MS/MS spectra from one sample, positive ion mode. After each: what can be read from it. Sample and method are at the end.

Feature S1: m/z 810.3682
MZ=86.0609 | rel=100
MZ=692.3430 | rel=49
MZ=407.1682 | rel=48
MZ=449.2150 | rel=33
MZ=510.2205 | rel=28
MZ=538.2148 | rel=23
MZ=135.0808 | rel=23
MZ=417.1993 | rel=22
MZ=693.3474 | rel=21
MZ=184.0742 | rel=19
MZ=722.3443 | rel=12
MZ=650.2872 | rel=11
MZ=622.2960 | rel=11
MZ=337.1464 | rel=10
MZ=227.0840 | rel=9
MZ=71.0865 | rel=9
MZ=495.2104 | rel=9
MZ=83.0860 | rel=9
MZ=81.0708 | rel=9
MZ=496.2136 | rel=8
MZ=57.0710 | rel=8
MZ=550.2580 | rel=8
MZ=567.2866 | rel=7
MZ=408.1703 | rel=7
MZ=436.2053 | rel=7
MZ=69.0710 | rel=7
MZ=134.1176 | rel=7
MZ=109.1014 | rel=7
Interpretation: Small ions: 134.1176 C6H16NO2+, 109.1014 C8H13+, 86.0609 C4H8NO+, 83.0860 C6H11+, 81.0708 C6H9+, 71.0865 C5H11+, 69.0710 C5H9+. tR 12.4 min.

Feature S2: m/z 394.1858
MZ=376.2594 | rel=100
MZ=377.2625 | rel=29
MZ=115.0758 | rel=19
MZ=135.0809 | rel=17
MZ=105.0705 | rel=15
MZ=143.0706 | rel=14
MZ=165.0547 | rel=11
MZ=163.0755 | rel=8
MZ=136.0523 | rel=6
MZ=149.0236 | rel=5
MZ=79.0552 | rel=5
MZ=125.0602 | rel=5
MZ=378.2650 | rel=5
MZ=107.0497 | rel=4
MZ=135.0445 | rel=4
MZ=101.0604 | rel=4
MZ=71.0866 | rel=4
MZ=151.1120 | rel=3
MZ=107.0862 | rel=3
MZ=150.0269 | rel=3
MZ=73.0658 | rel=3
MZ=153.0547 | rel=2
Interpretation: Best ion formula, uncertain: C20H28NO7+. Some main peaks are unassigned, so the spectrum may be mixed. tR 12.4 min.

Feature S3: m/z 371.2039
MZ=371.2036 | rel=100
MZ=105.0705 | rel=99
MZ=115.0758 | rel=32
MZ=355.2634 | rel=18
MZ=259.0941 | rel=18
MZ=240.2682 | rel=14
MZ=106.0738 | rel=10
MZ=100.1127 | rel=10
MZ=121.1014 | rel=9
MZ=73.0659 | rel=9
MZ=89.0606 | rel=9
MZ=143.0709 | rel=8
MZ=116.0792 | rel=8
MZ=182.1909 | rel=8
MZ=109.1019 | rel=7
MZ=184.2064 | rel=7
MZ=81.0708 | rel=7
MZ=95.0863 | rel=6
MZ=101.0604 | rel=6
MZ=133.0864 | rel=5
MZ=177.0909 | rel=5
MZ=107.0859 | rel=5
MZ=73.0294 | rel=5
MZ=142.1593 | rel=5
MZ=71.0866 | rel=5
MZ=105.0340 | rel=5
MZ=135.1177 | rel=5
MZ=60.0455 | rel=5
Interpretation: Likely formula C17H32O7 ([M+Na]+, ion C17H32NaO7+). Another ion of the same compound would help confirm this. Estimated probability 0.77. tR 12.4 min.
Peak assignments: 371.2036 C17H32NaO7+ (precursor) | 177.0909 C11H13O2+ | 135.1177 C10H15+ | 133.0864 C6H13O3+ | 121.1014 C9H13+ | 115.0758 C6H11O2+ | 109.1019 C8H13+ | 107.0859 C8H11+ | 105.0705 C8H9+ | 105.0340 C7H5O+ | 101.0604 C5H9O2+ | 95.0863 C7H11+ | 89.0606 C4H9O2+ | 81.0708 C6H9+ | 73.0659 C4H9O+ | 73.0294 C3H5O2+ | 71.0866 C5H11+

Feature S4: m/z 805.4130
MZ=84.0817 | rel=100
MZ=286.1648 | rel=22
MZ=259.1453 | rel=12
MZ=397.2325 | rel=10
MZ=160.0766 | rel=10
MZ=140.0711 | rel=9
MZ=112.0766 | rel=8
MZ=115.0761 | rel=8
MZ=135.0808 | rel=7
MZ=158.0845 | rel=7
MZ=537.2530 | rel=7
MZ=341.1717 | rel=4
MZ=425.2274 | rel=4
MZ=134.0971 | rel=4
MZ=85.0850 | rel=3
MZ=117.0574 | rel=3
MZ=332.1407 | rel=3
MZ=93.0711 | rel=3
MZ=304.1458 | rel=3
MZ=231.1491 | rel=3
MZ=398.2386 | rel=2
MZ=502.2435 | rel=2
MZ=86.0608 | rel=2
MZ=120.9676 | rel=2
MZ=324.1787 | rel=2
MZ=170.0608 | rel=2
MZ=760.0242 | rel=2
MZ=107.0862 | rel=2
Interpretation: Small ions: 115.0761 C6H11O2+, 112.0766 C6H10NO+, 84.0817 C5H10N+. tR 12.4 min.

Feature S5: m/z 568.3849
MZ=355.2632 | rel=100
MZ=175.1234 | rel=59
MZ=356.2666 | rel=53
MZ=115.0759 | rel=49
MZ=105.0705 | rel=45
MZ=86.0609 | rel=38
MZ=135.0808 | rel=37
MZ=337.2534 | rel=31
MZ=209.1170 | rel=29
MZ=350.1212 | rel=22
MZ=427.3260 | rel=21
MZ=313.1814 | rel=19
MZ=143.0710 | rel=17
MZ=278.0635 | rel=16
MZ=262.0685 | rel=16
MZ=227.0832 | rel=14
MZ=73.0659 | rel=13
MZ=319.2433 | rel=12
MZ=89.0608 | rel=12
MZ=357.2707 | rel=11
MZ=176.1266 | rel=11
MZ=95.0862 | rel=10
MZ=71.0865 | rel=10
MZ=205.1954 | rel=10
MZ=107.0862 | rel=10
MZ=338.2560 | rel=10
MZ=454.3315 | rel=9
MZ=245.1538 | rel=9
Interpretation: Best ion formula, uncertain: C31H54NO8+. tR 12.4 min.

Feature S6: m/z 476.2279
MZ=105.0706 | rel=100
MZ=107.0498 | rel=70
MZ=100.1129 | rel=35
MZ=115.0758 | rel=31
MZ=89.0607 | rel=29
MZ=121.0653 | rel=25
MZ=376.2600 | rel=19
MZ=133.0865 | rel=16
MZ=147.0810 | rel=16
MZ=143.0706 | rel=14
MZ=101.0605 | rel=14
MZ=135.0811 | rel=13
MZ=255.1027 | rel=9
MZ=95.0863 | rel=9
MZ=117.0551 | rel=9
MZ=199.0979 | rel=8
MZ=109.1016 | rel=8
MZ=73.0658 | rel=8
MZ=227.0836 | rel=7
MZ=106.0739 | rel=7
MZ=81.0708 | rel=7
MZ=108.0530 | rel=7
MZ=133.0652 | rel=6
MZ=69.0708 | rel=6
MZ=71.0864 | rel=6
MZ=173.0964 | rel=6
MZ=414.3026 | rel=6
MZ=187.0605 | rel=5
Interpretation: Best ion formula, uncertain: C25H34NO8+. Estimated probability 0.53. tR 12.4 min.
Peak assignments: 255.1027 C16H15O3+ | 199.0979 C10H15O4+ | 187.0605 C8H11O5+ | 173.0964 C12H13O+ | 147.0810 C10H11O+ | 135.0811 C9H11O+ | 133.0865 C6H13O3+ | 133.0652 C9H9O+ | 121.0653 C8H9O+ | 117.0551 C5H9O3+ | 115.0758 C6H11O2+ | 109.1016 C8H13+ | 107.0498 C7H7O+ | 105.0706 C8H9+ | 101.0605 C5H9O2+ | 95.0863 C7H11+ | 89.0607 C4H9O2+ | 81.0708 C6H9+ | 73.0658 C4H9O+ | 71.0864 C5H11+ | 69.0708 C5H9+

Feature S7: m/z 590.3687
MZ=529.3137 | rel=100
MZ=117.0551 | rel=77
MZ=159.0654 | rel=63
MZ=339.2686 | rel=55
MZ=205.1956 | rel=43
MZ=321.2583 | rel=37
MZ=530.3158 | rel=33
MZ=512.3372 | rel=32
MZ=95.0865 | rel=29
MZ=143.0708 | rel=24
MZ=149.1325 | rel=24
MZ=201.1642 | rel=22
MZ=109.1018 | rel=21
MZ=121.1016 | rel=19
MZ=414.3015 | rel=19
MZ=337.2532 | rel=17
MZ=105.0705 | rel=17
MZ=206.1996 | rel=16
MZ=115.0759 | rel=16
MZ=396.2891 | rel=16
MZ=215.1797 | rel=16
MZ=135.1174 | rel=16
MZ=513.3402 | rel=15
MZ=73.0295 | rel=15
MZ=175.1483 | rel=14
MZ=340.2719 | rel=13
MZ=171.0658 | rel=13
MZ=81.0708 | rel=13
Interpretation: Likely formula C33H51NO8 ([M+H]+, ion C33H52NO8+). Estimated probability 0.85. tR 12.5 min.
Peak assignments: 512.3372 C31H46NO5+ (C2H6O3 lost) | 414.3015 C26H40NO3+ | 339.2686 C24H35O+ | 337.2532 C24H33O+ | 321.2583 C24H33+ | 215.1797 C16H23+ | 205.1956 C15H25+ | 201.1642 C15H21+ | 175.1483 C13H19+ | 171.0658 C8H11O4+ | 159.0654 C7H11O4+ | 149.1325 C11H17+ | 135.1174 C10H15+ | 121.1016 C9H13+ | 117.0551 C5H9O3+ | 115.0759 C6H11O2+ | 109.1018 C8H13+ | 105.0705 C8H9+ | 95.0865 C7H11+ | 81.0708 C6H9+ | 73.0295 C3H5O2+

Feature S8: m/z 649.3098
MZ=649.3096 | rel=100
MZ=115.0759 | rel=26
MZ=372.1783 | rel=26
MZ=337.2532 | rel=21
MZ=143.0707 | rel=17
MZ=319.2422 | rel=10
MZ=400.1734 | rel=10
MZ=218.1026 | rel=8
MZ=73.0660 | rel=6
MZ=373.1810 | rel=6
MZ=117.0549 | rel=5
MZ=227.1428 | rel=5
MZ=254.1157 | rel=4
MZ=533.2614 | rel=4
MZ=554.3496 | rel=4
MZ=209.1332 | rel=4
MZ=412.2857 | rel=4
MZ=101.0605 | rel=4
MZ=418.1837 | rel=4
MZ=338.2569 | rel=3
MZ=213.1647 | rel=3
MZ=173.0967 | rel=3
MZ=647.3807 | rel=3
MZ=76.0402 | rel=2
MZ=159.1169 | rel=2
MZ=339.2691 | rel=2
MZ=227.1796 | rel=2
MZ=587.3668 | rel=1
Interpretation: Small ions: 159.1169 C12H15+, 117.0549 C5H9O3+, 115.0759 C6H11O2+, 101.0605 C5H9O2+, 76.0402 C2H6NO2+, 73.0660 C4H9O+. tR 12.5 min.

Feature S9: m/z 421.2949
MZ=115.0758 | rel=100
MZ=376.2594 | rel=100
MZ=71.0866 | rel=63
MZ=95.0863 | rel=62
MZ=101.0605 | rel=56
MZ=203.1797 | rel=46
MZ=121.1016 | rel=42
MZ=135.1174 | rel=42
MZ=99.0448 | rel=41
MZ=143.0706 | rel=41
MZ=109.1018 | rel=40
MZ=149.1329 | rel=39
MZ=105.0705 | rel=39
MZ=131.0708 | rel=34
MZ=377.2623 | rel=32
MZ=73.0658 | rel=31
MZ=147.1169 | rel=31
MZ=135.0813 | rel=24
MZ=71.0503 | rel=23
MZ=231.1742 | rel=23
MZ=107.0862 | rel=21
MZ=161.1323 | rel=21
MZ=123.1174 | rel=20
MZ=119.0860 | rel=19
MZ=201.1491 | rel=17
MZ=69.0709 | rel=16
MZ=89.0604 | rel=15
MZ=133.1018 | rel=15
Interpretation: Best ion formula, uncertain: C25H41O5+. Estimated probability 0.57. tR 12.5 min.
Peak assignments: 231.1742 C16H23O+ | 203.1797 C15H23+ | 201.1491 C11H21O3+ | 161.1323 C12H17+ | 149.1329 C11H17+ | 147.1169 C11H15+ | 135.1174 C10H15+ | 135.0813 C9H11O+ | 133.1018 C10H13+ | 131.0708 C6H11O3+ | 123.1174 C9H15+ | 121.1016 C9H13+ | 119.0860 C9H11+ | 115.0758 C6H11O2+ | 109.1018 C8H13+ | 107.0862 C8H11+ | 105.0705 C8H9+ | 101.0605 C5H9O2+ | 99.0448 C5H7O2+ | 95.0863 C7H11+ | 73.0658 C4H9O+ | 71.0866 C5H11+ | 71.0503 C4H7O+ | 69.0709 C5H9+

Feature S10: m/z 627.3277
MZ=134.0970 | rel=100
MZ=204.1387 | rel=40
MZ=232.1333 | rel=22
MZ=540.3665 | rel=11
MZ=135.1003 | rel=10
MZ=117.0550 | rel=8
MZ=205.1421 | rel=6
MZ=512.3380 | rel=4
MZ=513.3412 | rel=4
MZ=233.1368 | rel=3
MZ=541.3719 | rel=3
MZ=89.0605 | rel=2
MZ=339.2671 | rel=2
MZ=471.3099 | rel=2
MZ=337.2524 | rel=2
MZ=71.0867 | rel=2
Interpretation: Small ions: 134.0970 C9H12N+, 117.0550 C5H9O3+. tR 12.5 min.

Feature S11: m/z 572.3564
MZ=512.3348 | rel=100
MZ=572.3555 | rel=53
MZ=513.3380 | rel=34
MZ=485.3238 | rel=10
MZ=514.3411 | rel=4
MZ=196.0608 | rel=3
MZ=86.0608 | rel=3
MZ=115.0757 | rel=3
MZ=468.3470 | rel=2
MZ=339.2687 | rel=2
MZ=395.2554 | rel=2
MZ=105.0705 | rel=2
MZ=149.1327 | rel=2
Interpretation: Likely formula C31H51NO7 ([M+Na]+, ion C31H51NNaO7+). Likely class: Steroids and steroid derivatives. Another ion of the same compound would help confirm this. Estimated probability 0.89. tR 12.5 min.
Peak assignments: 572.3555 C31H51NNaO7+ (precursor) | 512.3348 C29H47NNaO5+ (C2H4O2 lost) | 485.3238 C28H46NaO5+ (C3H5NO2 lost)

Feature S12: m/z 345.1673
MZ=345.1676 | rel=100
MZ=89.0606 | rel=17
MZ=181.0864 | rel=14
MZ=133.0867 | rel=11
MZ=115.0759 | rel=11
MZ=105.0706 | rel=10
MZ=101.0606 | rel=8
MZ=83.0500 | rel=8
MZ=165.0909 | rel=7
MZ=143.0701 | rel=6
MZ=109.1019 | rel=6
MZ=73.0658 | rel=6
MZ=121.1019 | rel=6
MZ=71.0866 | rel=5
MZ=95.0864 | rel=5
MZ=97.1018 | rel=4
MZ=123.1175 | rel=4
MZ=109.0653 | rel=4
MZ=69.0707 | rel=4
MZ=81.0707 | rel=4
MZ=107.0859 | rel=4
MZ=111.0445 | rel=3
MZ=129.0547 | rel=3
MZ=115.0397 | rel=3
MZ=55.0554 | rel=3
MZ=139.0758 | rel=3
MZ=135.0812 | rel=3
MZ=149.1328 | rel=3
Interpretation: Best ion formula, uncertain: C18H26NaO5+. Another ion of the same compound would help confirm this. Estimated probability 0.77. tR 12.5 min.
Peak assignments: 345.1676 C18H26NaO5+ (precursor) | 181.0864 C10H13O3+ | 165.0909 C10H13O2+ | 149.1328 C11H17+ | 139.0758 C8H11O2+ | 135.0812 C9H11O+ | 129.0547 C6H9O3+ | 123.1175 C9H15+ | 121.1019 C9H13+ | 115.0759 C6H11O2+ | 115.0397 C5H7O3+ | 111.0445 C6H7O2+ | 109.1019 C8H13+ | 109.0653 C7H9O+ | 107.0859 C8H11+ | 105.0706 C8H9+ | 101.0606 C5H9O2+ | 97.1018 C7H13+ | 95.0864 C7H11+ | 83.0500 C5H7O+ | 81.0707 C6H9+ | 73.0658 C4H9O+ | 71.0866 C5H11+ | 69.0707 C5H9+ | 55.0554 C4H7+

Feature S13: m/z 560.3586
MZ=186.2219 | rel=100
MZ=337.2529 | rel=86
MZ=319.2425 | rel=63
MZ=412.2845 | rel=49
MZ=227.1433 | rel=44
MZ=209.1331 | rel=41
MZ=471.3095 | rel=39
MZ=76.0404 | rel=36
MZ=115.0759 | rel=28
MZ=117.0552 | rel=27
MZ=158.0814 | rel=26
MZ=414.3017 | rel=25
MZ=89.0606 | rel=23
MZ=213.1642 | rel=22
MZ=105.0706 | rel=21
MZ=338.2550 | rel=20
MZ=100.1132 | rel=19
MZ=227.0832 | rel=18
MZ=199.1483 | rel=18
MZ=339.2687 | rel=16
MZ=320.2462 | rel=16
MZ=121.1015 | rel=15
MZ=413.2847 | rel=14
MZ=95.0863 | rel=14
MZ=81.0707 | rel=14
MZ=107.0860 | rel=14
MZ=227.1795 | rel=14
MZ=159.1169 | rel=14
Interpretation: Best ion formula, uncertain: C32H50NO7+. Estimated probability 0.71. tR 12.6 min.
Peak assignments: 414.3017 C26H40NO3+ | 413.2847 C30H37O+ | 412.2845 C26H38NO3+ | 339.2687 C24H35O+ | 337.2529 C24H33O+ | 319.2425 C24H31+ | 227.1795 C17H23+ | 227.1433 C16H19O+ | 213.1642 C16H21+ | 209.1331 C16H17+ | 199.1483 C15H19+ | 186.2219 C12H28N+ | 159.1169 C12H15+ | 158.0814 C7H12NO3+ | 121.1015 C9H13+ | 117.0552 C5H9O3+ | 115.0759 C6H11O2+ | 107.0860 C8H11+ | 105.0706 C8H9+ | 100.1132 C6H14N+ | 95.0863 C7H11+ | 81.0707 C6H9+ | 76.0404 C2H6NO2+

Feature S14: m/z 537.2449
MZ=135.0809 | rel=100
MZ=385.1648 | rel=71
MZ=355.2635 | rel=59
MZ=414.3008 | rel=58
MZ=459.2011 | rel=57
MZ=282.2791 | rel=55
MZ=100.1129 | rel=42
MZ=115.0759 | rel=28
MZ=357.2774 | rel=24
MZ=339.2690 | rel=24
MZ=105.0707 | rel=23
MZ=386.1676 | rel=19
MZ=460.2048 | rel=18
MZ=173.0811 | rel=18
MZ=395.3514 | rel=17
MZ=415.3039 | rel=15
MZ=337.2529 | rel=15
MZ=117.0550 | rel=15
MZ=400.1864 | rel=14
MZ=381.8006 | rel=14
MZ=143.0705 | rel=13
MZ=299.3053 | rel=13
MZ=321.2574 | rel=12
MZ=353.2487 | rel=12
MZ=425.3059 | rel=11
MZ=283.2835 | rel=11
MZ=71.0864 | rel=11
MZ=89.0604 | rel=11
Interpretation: Losses from the precursor: C6H6 to 459.2011. Small ions: 117.0550 C5H9O3+, 115.0759 C6H11O2+, 105.0707 C8H9+, 100.1129 C6H14N+, 89.0604 C4H9O2+, 71.0864 C5H11+. tR 12.6 min.

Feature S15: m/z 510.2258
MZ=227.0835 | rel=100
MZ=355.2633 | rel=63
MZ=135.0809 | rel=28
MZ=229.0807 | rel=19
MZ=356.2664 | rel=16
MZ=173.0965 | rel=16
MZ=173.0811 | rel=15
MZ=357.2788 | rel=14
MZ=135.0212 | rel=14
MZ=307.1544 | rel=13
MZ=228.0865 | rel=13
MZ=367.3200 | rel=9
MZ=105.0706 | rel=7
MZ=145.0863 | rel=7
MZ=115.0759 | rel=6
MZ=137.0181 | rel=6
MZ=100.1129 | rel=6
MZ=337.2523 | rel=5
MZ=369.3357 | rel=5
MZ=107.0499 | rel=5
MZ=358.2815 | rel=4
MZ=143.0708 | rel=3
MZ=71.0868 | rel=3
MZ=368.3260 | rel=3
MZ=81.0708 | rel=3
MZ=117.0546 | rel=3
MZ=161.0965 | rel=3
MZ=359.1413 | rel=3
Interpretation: Best ion formula, uncertain: C26H37ClNO7+. Estimated probability 0.68. tR 12.6 min.
Peak assignments: 357.2788 C24H37O2+ | 355.2633 C24H35O2+ | 337.2523 C24H33O+ | 307.1544 C17H23O5+ | 227.0835 C12H16ClO2+ | 173.0965 C12H13O+ | 173.0811 C8H13O4+ | 145.0863 C7H13O3+ | 135.0809 C9H11O+ | 135.0212 C5H8ClO2+ | 115.0759 C6H11O2+ | 107.0499 C7H7O+ | 105.0706 C8H9+

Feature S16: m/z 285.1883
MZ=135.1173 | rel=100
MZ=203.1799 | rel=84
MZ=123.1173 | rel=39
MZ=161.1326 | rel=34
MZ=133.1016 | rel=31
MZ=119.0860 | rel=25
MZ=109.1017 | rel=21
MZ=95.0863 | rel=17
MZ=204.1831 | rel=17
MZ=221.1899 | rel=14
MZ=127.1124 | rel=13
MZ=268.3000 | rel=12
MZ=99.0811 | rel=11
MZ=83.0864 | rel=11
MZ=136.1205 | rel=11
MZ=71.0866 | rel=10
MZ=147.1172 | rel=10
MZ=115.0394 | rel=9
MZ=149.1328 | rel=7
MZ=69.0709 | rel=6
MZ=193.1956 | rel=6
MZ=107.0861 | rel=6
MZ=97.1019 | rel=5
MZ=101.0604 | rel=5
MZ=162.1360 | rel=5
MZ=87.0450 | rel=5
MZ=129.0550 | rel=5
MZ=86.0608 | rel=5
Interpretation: Small ions: 149.1328 C11H17+, 135.1173 C10H15+, 127.1124 C8H15O+, 123.1173 C9H15+, 109.1017 C8H13+, 107.0861 C8H11+, 101.0604 C5H9O2+, 99.0811 C6H11O+, 97.1019 C7H13+, 95.0863 C7H11+, 83.0864 C6H11+, 71.0866 C5H11+, 69.0709 C5H9+. Ranked ion formulas (unconfirmed): C16H29O2S+, score 0.23. tR 12.6 min.

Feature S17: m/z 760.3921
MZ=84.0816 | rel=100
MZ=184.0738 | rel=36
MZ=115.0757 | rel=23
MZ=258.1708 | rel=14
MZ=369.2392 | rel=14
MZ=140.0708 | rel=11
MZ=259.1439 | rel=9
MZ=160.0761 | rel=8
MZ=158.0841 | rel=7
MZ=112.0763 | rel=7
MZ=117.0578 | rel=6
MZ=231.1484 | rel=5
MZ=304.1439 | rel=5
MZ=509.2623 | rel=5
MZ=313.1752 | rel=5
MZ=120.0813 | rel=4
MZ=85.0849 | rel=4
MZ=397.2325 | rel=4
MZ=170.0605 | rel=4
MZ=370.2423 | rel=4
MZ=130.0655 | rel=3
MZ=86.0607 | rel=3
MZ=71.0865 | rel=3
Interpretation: Small ions: 112.0763 C6H10NO+, 84.0816 C5H10N+. tR 12.6 min.

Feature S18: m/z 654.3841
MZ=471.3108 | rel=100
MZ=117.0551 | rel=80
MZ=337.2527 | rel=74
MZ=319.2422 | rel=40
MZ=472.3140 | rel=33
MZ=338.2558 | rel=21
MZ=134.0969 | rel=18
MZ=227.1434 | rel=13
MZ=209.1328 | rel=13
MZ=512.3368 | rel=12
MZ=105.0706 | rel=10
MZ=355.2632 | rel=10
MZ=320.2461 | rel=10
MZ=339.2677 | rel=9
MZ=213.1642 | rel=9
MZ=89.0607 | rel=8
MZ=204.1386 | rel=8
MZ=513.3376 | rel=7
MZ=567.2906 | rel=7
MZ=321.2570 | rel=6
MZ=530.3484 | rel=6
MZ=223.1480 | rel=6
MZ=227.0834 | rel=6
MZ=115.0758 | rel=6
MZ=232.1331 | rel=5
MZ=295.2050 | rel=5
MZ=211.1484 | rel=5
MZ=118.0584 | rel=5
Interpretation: Ranked ion formulas (unconfirmed): C34H56NO11+, score 0.50. The first would be C34H52O11 as [M+NH4]+. Assuming C34H56NO11+: assigned ions: 530.3484 C31H48NO6+, 471.3108 C29H43O5+, 355.2632 C24H35O2+, 339.2677 C24H35O+, 337.2527 C24H33O+, 319.2422 C24H31+, 232.1331 C14H18NO2+, 227.1434 C16H19O+, 223.1480 C17H19+, 213.1642 C16H21+, 211.1484 C16H19+, 209.1328 C16H17+, 204.1386 C13H18NO+, 117.0551 C5H9O3+, 115.0758 C6H11O2+, 105.0706 C8H9+, 89.0607 C4H9O2+. tR 12.6 min.

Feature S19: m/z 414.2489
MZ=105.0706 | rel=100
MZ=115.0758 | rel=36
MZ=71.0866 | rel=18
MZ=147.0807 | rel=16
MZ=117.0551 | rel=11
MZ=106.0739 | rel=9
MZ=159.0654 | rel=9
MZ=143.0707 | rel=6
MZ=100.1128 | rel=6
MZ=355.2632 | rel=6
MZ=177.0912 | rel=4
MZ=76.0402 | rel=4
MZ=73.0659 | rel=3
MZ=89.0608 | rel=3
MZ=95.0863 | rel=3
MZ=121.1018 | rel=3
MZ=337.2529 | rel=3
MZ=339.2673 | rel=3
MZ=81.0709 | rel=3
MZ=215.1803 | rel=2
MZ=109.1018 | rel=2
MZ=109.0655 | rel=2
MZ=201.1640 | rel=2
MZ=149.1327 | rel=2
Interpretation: Ranked ion formulas (unconfirmed): C21H36NO7+, score 0.73. Assuming C21H36NO7+: fragments: 159.0654 C7H11O4+, 147.0807 C10H11O+, 117.0551 C5H9O3+, 115.0758 C6H11O2+, 105.0706 C8H9+, 71.0866 C5H11+. tR 12.6 min.

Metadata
Species: Fusarium fujikuroi
Mass spectrometer: Q Exactive
Medium: high-nitrogen ICI medium (60 mM NH4NO3)
Treatment: unconditioned medium control
Material: culture extract
Dataset: Fusarium
Accession: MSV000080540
